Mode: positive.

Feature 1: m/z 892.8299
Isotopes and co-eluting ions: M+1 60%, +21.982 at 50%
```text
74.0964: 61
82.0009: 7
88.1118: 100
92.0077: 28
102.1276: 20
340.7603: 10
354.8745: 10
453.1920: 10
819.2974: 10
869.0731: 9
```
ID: Best ion formula, uncertain: C56H110NO6+. A better scan would help confirm this. Retention 1571 s. Energy setting: 30.
Peak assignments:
  102.1276 = C6H16N+
  88.1118 = C5H14N+
  74.0964 = C4H12N+

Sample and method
Organism: Mus musculus
Mass spectrometer: Thermo Q Exactive Orbitrap
Sample: material: differentiated adipocytes (cultured cells); dose: 100 uM; time: 96 h; strain: 3T3-L1; genotype: wild type; treatment: odd-chain fatty acid mix (FA 15:0, FA 17:0)
Project: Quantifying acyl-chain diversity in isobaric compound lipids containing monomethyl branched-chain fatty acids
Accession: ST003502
